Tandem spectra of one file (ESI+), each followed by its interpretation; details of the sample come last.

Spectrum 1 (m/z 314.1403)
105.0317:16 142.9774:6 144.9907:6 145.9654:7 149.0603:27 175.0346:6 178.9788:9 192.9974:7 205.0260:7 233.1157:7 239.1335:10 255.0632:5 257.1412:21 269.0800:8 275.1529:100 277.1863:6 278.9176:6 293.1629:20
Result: Ion formula probably C18H20NO4+. A better scan would help confirm this. Some main peaks are unassigned, so the spectrum may be mixed. RT = 7.0 min

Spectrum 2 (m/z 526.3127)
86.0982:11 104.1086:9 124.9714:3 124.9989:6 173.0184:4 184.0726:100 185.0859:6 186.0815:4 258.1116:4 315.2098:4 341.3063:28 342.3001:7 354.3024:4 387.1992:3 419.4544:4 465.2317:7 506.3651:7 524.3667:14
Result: Tentatively the lipid LPS 18:0 (C24H48NO9P, [M+H]+). A better scan would help confirm this. RT = 7.1 min.
Peaks: m/z 124.9989 C2H6O4P+ | m/z 184.0726 C5H15NO4P+ | m/z 341.3063 C21H41O3+ | m/z 342.3001 C20H40NO3+

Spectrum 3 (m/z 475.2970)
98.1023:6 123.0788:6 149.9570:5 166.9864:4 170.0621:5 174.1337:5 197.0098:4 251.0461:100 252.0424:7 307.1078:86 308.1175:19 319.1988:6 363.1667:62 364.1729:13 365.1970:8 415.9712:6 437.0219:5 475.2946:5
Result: Likely formula C28H43O4P ([M+H]+, ion C28H44O4P+). Likely class: Organic phosphoric acids and derivatives. RT = 8.2 min.
Structure candidates for C28H43O4P [M+H]+, most likely first: bis(2,4-ditert-butylphenyl) hydrogen phosphate, CC(C)(C)c1ccc(OP(=O)(O)Oc2ccc(C(C)(C)C)cc2C(C)(C)C)c(C(C)(C)C)c1 0.30 | bis(2,6-ditert-butylphenyl) hydrogen phosphate, CC(C)(C)c1cccc(C(C)(C)C)c1OP(=O)(O)Oc1c(C(C)(C)C)cccc1C(C)(C)C 0.07 | CC(C)(C)CC(C)(C)c1ccc(OP(=O)(O)Oc2ccc(C(C)(C)CC(C)(C)C)cc2)cc1 0.04 | bis(3,5-ditert-butylphenyl) hydrogen phosphate, CC(C)(C)c1cc(OP(=O)(O)Oc2cc(C(C)(C)C)cc(C(C)(C)C)c2)cc(C(C)(C)C)c1 0.03 | none of these 0.56
Peaks: m/z 251.0461 C12H12O4P+ | m/z 307.1078 C16H20O4P+ | m/z 308.1175 C16H21O4P+• | m/z 475.2946 C28H44O4P+ precursor

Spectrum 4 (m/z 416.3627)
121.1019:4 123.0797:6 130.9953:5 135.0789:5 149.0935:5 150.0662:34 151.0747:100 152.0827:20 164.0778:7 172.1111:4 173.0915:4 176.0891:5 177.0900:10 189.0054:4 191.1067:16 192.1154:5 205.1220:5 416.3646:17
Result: Formula candidates: C26H46N3O+ (score 0.20, explains 50%). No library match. RT = 10.3 min

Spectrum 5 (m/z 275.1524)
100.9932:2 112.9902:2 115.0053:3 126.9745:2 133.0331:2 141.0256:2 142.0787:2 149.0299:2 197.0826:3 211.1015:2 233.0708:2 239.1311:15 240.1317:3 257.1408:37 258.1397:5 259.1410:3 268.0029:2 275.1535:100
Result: Mass differences fit H2O to 257.1408, 2 H2O to 239.1311. No confident formula. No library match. RT = 6.9 min

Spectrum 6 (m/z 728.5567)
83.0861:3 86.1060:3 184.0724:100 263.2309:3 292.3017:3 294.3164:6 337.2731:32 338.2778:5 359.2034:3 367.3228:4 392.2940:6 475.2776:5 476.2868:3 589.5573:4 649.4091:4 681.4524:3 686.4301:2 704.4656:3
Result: Ion formula probably C41H79NO7P+. Likely class: Glycerophospholipids. RT = 9.6 min.
Peaks: m/z 184.0724 C5H15NO4P+ | m/z 294.3164 C20H40N+ | m/z 337.2731 C21H37O3+ | m/z 589.5573 C39H73O3+

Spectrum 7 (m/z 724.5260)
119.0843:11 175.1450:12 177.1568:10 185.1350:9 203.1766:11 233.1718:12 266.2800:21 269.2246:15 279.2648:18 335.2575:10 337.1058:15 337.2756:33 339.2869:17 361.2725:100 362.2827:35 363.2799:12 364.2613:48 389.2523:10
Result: Likely formula C41H74NO7P ([M+H]+, ion C41H75NO7P+). Likely class: Glycerophospholipids. RT = 9.3 min.
Peaks: m/z 269.2246 C20H29+ | m/z 335.2575 C21H35O3+ | m/z 337.2756 C24H35N+• | m/z 339.2869 C21H39O3+ | m/z 361.2725 C23H37O3+

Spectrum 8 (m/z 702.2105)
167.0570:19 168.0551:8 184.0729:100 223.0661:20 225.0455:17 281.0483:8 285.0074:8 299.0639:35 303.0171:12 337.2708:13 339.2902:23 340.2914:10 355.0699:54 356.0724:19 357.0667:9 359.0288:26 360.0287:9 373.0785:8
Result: Reads as siloxane background ion. RT = 9.6 min

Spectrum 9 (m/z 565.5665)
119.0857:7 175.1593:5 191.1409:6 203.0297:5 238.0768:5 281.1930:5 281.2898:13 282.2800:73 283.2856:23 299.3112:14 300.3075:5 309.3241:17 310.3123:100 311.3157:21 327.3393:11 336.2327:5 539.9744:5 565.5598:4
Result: Composition C36H73N2O2+; not identified further. A better scan would help confirm this. RT = 9.2 min

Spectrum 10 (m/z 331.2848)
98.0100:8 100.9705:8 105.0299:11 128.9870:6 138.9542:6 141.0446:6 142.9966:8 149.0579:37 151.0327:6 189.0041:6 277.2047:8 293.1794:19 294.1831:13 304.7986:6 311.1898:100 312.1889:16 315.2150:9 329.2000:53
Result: Composition C19H39O4+; not identified further. A better scan would help confirm this. Some main peaks are unassigned, so the spectrum may be mixed. RT = 7.9 min

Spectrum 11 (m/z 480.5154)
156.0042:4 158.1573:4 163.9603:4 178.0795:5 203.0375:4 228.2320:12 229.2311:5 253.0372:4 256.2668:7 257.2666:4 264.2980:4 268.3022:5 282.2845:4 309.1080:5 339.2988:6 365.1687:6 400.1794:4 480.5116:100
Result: Ion formula probably C32H66NO+. A better scan would help confirm this. RT = 9.7 min

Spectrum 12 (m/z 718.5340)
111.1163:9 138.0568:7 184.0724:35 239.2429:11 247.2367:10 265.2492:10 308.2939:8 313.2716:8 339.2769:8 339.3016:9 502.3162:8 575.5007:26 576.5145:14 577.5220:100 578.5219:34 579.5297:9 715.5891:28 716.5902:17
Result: Ion formula probably C39H77NO8P+. RT = 9.0 min

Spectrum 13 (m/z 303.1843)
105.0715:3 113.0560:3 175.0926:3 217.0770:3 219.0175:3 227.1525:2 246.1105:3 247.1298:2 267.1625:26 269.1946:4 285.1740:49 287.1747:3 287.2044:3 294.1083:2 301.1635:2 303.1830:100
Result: Mass differences fit H2O to 285.1740, 2 H2O to 267.1625. No confident formula. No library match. RT = 7.7 min

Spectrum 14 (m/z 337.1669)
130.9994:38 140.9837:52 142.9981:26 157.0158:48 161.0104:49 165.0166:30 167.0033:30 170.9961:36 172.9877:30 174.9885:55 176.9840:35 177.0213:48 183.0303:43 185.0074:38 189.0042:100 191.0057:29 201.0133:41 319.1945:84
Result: Reads as metal adduct ion. A better scan would help confirm this. RT = 8.1 min

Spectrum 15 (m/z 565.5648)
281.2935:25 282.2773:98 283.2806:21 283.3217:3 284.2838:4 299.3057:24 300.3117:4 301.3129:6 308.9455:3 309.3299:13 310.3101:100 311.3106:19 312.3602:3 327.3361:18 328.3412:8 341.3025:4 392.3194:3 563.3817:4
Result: [M+H]+ of C36H72N2O2; probably N-[2-(hexadecanoylamino)ethyl]octadecanamide, CCCCCCCCCCCCCCCCCC(=O)NCCNC(=O)CCCCCCCCCCCCCCC or a near isomer. Likely class: Fatty Acyls. RT = 9.7 min.
Structure candidates for C36H72N2O2 [M+H]+, most likely first: N-[2-(hexadecanoylamino)ethyl]octadecanamide, CCCCCCCCCCCCCCCCCC(=O)NCCNC(=O)CCCCCCCCCCCCCCC 0.73 | none of these 0.27
Peaks: m/z 281.2935 C18H37N2+ | m/z 282.2773 C18H36NO+ | m/z 299.3057 C18H39N2O+ | m/z 310.3101 C20H40NO+ | m/z 327.3361 C20H43N2O+

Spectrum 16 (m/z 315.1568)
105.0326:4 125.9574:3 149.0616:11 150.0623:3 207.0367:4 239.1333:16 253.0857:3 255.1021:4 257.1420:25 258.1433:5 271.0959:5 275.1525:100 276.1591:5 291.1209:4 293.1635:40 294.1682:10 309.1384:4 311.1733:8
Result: Ion formula probably C19H23O4+. This spectrum alone may not be enough to confirm it. Some main peaks are unassigned, so the spectrum may be mixed. RT = 6.9 min

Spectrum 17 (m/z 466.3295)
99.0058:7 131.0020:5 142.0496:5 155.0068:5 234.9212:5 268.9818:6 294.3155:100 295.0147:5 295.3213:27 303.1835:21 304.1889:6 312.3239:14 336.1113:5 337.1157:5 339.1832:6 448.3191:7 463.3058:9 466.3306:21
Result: Likely the lipid LPE O-18:1 (C23H48NO6P, [M+H]+). RT = 7.3 min.
Peaks: m/z 142.0496 C6H8NO3+ | m/z 294.3155 C20H40N+ | m/z 312.3239 C20H42NO+ | m/z 448.3191 C23H47NO5P+ (loss of H2O) | m/z 466.3306 C23H49NO6P+ precursor

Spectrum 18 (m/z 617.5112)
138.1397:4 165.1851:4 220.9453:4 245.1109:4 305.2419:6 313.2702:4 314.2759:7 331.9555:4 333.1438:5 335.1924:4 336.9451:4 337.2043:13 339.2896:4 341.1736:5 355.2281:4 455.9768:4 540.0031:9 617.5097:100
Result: No confident formula. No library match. RT = 7.7 min

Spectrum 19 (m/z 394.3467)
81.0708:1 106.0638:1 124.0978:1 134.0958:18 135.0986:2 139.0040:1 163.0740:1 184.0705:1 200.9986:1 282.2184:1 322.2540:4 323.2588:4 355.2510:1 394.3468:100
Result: [M+H]+ of C28H43N; probably DODPA, CC(C)(C)CC(C)(C)c1ccc(Nc2ccc(C(C)(C)CC(C)(C)C)cc2)cc1 or a near isomer. Likely class: Benzene and substituted derivatives. A better scan would help confirm this. RT = 9.9 min.
Structure candidates for C28H43N [M+H]+, most likely first: DODPA, CC(C)(C)CC(C)(C)c1ccc(Nc2ccc(C(C)(C)CC(C)(C)C)cc2)cc1 0.43 | CCCCCC(C)(C)c1ccc(Nc2ccc(C(C)(C)CCCCC)cc2)cc1 0.12 | CCC(C)(C)C(C)(C)c1ccc(Nc2ccc(C(C)(C)C(C)(C)CC)cc2)cc1 0.04 | CCCC(C)C(C)(C)c1ccc(Nc2ccc(C(C)(C)C(C)CCC)cc2)cc1 0.03 | none of these 0.38
Peaks: m/z 134.0958 C9H12N+ | m/z 322.2540 C23H32N+ (loss of C5H12) | m/z 323.2588 C23H33N+• | m/z 394.3468 C28H44N+ precursor

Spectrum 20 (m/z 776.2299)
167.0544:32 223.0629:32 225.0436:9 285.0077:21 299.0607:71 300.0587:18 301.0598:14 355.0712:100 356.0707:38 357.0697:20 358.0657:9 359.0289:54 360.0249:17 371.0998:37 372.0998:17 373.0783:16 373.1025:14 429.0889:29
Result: Reads as siloxane background ion. RT = 9.9 min

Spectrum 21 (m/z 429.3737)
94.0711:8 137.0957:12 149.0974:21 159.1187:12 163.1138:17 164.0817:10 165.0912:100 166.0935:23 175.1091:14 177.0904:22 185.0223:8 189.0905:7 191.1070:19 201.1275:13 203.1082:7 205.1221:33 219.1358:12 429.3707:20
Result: Composition C29H49O2+; not identified further. A better scan would help confirm this. RT = 10.1 min.
Peaks: m/z 137.0957 C9H13O+ | m/z 165.0912 C10H13O2+ | m/z 177.0904 C11H13O2+ | m/z 189.0905 C12H13O2+ | m/z 191.1070 C12H15O2+ | m/z 201.1275 C14H17O+ | m/z 205.1221 C13H17O2+ | m/z 429.3707 C29H49O2+ precursor

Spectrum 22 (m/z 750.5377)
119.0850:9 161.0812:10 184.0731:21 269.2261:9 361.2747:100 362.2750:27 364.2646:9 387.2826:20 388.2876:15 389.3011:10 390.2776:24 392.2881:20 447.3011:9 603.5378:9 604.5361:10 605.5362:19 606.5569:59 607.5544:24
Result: Composition C43H77NO7P+; not identified further. Likely class: Glycerophospholipids. A better scan would help confirm this. RT = 9.4 min.
Peaks: m/z 119.0850 C9H11+ | m/z 161.0812 C7H13O4+ | m/z 184.0731 C5H15NO4P+ | m/z 269.2261 C20H29+ | m/z 361.2747 C23H37O3+ | m/z 364.2646 C25H34NO+ | m/z 447.3011 C27H44O3P+

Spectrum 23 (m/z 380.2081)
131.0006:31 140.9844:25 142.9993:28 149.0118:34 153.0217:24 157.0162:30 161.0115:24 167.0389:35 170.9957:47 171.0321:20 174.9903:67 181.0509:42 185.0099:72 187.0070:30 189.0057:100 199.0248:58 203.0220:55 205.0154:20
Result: Reads as metal adduct ion. RT = 8.5 min

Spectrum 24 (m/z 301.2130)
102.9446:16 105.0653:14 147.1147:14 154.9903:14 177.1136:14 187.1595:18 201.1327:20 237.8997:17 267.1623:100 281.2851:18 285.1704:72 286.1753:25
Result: Ion formula probably C18H30NaO2+. A better scan would help confirm this. Some main peaks are unassigned, so the spectrum may be mixed. RT = 7.7 min

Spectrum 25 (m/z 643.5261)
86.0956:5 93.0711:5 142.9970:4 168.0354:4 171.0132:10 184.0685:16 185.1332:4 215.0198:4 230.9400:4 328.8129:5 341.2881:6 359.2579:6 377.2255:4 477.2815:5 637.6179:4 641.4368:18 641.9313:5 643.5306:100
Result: Fragments with one fitting formula: 142.9970 C5H3O5+, 86.0956 C5H12N+. Often a marker: 86.0956 (leucine or isoleucine immonium); isomers are possible. No confident formula. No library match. RT = 8.6 min

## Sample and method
Source: Homo sapiens
Acquired on: maXis
Clinical group: healthy
Method: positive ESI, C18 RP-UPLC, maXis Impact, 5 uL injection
Extract: methanol-water (4:1)
Material: breast milk
